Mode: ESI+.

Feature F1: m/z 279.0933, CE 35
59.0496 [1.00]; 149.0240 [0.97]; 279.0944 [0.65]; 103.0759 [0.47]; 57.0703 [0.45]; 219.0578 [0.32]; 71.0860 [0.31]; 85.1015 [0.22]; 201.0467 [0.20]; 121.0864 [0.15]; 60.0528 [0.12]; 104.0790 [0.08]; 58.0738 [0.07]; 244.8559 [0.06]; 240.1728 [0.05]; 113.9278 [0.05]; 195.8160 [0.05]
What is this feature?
Tentative composition C18H16OP+. The spectrum may be mixed. It comes off at 20.6 min.

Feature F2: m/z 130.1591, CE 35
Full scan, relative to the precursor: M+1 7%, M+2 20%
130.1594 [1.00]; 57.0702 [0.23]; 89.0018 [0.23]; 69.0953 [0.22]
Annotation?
The ion is C8H20N+. It comes off at 20.6 min.

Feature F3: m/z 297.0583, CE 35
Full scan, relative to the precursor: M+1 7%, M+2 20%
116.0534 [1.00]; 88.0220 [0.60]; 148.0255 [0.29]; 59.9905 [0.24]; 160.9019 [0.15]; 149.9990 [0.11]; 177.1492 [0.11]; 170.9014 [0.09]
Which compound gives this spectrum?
Tentative composition C9H17N2O5S2+. It comes off at 20.6 min.
Peak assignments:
- 59.9905 CH2NS+
- 88.0220 C3H6NS+
- 116.0534 C5H10NS+

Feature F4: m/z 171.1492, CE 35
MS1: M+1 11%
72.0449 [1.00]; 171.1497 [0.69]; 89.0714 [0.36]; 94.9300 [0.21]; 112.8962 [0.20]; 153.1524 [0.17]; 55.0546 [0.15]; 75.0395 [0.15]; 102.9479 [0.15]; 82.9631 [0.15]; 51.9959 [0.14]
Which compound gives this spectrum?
C9H19N2O+; most likely C9H18N2O as [M+H]+. No structure assigned. It comes off at 20.6 min.
Chance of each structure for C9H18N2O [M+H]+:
- 3-Cyclohexyl-1,1-dimethylurea, CN(C)C(=O)NC1CCCCC1: 0.48
- none of these: 0.52
Peak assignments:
- 55.0546 C4H7+
- 72.0449 C3H6NO+ loss of C6H13N
- 89.0714 C3H9N2O+ loss of C6H10
- 171.1497 C9H19N2O+ precursor

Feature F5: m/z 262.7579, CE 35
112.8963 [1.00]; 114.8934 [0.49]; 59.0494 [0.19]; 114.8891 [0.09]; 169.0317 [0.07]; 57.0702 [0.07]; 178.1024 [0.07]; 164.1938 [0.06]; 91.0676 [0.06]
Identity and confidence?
Reads as inorganic or metal-containing ion. The spectrum may be mixed. It comes off at 20.6 min.

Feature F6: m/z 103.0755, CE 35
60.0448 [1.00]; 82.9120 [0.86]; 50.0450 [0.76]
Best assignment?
C5H11O2+; most likely C5H10O2 as [M+H]+. No structure assigned. Some main peaks are unassigned, so the spectrum may be mixed. It comes off at 20.6 min.

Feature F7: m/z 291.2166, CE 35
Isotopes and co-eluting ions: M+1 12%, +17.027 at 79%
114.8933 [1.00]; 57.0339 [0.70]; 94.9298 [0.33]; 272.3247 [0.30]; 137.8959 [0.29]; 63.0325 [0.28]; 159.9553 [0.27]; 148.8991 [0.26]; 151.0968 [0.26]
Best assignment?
Tentative composition C15H31O5+. This scan alone may not settle the call. Some main peaks are unassigned, so the spectrum may be mixed. It comes off at 20.6 min.

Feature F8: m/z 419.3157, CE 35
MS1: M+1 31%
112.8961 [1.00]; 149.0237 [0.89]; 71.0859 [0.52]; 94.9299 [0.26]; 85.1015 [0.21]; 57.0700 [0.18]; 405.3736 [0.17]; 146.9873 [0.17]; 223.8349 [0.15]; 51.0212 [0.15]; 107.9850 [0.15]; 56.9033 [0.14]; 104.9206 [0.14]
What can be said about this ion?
Tentative composition C26H43O4+. This scan alone may not settle the call. Some main peaks are unassigned, so the spectrum may be mixed. It comes off at 20.6 min.

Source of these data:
Source: Vibrio cholerae
Instrument: Thermo Fusion Orbitrap
Sample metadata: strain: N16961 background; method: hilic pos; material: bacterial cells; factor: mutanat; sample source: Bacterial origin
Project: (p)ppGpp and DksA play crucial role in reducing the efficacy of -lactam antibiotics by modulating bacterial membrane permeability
